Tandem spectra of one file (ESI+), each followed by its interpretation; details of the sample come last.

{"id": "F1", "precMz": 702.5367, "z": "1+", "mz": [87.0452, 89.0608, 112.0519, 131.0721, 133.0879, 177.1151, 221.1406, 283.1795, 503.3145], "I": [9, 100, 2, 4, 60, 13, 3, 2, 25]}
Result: Best ion formula, uncertain: C35H76NO12+. Elutes at 9.9 min.

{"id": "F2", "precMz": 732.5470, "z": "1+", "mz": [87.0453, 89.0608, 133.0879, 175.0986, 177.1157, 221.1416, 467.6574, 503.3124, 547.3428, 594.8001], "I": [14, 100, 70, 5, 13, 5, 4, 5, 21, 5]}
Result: Best ion formula, uncertain: C36H78NO13+. A better scan would help confirm this. Elutes at 9.9 min.

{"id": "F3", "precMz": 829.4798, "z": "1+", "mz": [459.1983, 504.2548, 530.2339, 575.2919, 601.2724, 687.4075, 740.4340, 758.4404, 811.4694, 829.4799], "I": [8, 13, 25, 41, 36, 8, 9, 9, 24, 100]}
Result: Neutral losses: H2O to 811.4694. Elutes at 9.9 min.

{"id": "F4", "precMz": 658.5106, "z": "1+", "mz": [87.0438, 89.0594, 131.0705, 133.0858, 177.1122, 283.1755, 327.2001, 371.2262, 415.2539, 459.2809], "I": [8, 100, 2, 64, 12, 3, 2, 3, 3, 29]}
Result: Likely formula C33H68O11 ([M+NH4]+, ion C33H72NO11+). Likely class: Organooxygen compounds. (p = 0.78). Elutes at 9.9 min.
Chance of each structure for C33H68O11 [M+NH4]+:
  C13-Alcohol-10-ethoxylate, CCCCCCCCCCCCCOCCOCCOCCOCCOCCOCCOCCOCCOCCOCCO, p=23%
  CCCCCCCCCCCC(C)OCCOCCOCCOCCOCCOCCOCCOCCOCCOCCO, p=20%
  CC(C)CCCCCCCCCCOCCOCCOCCOCCOCCOCCOCCOCCOCCOCCO, p=5%
  other, p=52%
Peaks:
  459.2809 C20H43O11+
  177.1122 C8H17O4+
  133.0858 C6H13O3+
  89.0594 C4H9O2+
  87.0438 C4H7O2+

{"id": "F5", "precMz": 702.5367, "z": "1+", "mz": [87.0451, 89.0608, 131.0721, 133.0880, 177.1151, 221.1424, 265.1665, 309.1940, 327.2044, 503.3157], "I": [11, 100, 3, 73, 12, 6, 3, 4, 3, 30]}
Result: Best ion formula, uncertain: C35H76NO12+. Elutes at 10.0 min.

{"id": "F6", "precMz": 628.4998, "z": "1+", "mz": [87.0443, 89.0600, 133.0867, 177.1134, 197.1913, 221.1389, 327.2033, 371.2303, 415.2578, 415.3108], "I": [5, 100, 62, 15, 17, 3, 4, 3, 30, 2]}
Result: Likely formula C32H66O10 ([M+NH4]+, ion C32H70NO10+). Likely class: Organooxygen compounds. A better scan would help confirm this. (p = 0.92). Elutes at 9.9 min.
Chance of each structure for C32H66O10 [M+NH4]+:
  CCCCCCCCCCCCCCOCCOCCOCCOCCOCCOCCOCCOCCOCCO, p=45%
  other, p=55%
Peaks:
  133.0867 C6H13O3+
  89.0600 C4H9O2+
  87.0443 C4H7O2+

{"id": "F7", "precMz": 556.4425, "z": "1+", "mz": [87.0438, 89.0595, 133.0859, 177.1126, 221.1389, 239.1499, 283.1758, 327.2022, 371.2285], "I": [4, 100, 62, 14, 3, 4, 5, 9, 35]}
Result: [M+NH4]+ of C28H58O9; probably Octaethylene glycol monododecyl ether, CCCCCCCCCCCCOCCOCCOCCOCCOCCOCCOCCOCCO or a near isomer. Likely class: Organooxygen compounds. (p = 0.71). Elutes at 9.9 min.
Chance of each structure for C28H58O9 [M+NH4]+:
  Octaethylene glycol monododecyl ether, CCCCCCCCCCCCOCCOCCOCCOCCOCCOCCOCCOCCO, p=71%
  other, p=29%
Peaks:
  371.2285 C16H35O9+
  327.2022 C14H31O8+
  283.1758 C12H27O7+
  177.1126 C8H17O4+
  133.0859 C6H13O3+
  89.0595 C4H9O2+

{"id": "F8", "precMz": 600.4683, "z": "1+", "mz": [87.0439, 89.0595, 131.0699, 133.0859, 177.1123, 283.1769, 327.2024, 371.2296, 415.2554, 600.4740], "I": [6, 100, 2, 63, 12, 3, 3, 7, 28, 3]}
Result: [M+NH4]+ of C30H62O10; probably Polidocanol, CCCCCCCCCCCCOCCOCCOCCOCCOCCOCCOCCOCCOCCO or a near isomer. Likely class: Organooxygen compounds. (p = 0.86). Elutes at 9.9 min.
Chance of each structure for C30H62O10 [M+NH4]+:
  Polidocanol, CCCCCCCCCCCCOCCOCCOCCOCCOCCOCCOCCOCCOCCO, p=86%
  other, p=14%
Peaks:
  600.4740 C30H66NO10+ (precursor)
  177.1123 C8H17O4+
  133.0859 C6H13O3+
  89.0595 C4H9O2+
  87.0439 C4H7O2+

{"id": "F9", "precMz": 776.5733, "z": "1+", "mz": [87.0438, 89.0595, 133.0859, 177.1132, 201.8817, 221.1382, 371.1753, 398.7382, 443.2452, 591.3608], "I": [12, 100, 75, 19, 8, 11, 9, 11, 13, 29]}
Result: Best ion formula, uncertain: C38H82NO14+. Likely class: Organooxygen compounds. (p = 0.50). Elutes at 9.9 min.
Chance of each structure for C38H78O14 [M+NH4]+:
  CCCCCCCCCCCCOCCOCCOCCOCCOCCOCCOCCOCCOCCOCCOCCOCCOCCO, p=42%
  other, p=58%
Peaks:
  221.1382 C10H21O5+
  133.0859 C6H13O3+
  89.0595 C4H9O2+
  87.0438 C4H7O2+

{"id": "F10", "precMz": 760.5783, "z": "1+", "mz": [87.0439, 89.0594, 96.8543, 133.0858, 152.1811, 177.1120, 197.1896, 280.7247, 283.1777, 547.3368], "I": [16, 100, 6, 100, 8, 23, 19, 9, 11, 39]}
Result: Likely formula C38H78O13 ([M+NH4]+, ion C38H82NO13+). Likely class: Organooxygen compounds. (p = 0.79). Elutes at 9.9 min.
Chance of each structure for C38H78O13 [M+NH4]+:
  CCCCCCCCCCCCCCOCCOCCOCCOCCOCCOCCOCCOCCOCCOCCOCCOCCO, p=36%
  CCCCCCCCCCCCC(C)OCCOCCOCCOCCOCCOCCOCCOCCOCCOCCOCCOCCO (in silico), p=3%
  other, p=61%
Peaks:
  283.1777 C15H25NO4+•
  197.1896 C13H25O+
  177.1120 C8H17O4+
  133.0858 C6H13O3+
  89.0594 C4H9O2+
  87.0439 C4H7O2+

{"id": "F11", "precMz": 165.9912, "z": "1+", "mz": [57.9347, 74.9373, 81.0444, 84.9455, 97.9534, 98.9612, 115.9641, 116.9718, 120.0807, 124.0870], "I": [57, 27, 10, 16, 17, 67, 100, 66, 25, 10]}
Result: Reads as inorganic or metal-containing ion. (p = 0.80). Elutes at 9.9 min.

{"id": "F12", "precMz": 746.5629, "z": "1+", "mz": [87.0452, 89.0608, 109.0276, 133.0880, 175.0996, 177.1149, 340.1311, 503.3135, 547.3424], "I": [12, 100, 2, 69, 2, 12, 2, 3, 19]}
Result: Best ion formula, uncertain: C37H80NO13+. A better scan would help confirm this. Elutes at 9.9 min.

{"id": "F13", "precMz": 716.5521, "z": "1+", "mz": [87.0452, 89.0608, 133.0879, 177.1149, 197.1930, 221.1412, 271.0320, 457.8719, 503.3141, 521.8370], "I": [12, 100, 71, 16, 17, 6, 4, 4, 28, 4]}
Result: Best ion formula, uncertain: C36H78NO12+. This spectrum alone may not be enough to confirm it. Elutes at 9.9 min.

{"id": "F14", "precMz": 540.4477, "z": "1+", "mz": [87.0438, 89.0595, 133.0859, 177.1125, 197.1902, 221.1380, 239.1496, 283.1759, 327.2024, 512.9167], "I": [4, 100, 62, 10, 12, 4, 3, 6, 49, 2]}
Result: Tentatively CCCCCCCCCCCCCCOCCOCCOCCOCCOCCOCCOCCO or a related isomer (C28H58O8, [M+NH4]+). Likely class: Organooxygen compounds. (p = 0.60). Elutes at 9.9 min.
Chance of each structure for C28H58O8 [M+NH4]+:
  CCCCCCCCCCCCCCOCCOCCOCCOCCOCCOCCOCCO, p=60%
  other, p=40%
Peaks:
  283.1759 C12H27O7+
  197.1902 C13H25O+

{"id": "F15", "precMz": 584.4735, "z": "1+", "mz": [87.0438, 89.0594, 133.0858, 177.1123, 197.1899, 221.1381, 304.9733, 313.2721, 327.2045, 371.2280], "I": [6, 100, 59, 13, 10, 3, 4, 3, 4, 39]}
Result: Tentatively CCCCCCCCCCCCCCOCCOCCOCCOCCOCCOCCOCCOCCO or a related isomer (C30H62O9, [M+NH4]+). Likely class: Organooxygen compounds. (p = 0.59). Elutes at 9.9 min.
Chance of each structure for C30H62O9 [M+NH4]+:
  CCCCCCCCCCCCCCOCCOCCOCCOCCOCCOCCOCCOCCO, p=59%
  other, p=41%
Peaks:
  371.2280 C16H35O9+
  197.1899 C13H25O+
  177.1123 C8H17O4+
  133.0858 C6H13O3+
  89.0594 C4H9O2+
  87.0438 C4H7O2+

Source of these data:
Organism or sample type: Amycolatopsis japonicum
MS platform: Orbitrap ID-X
Preparation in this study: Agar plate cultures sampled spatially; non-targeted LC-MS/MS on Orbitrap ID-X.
Sample metadata: genotype: EDDS gene deletion mutant; setting: agar plate
Dataset: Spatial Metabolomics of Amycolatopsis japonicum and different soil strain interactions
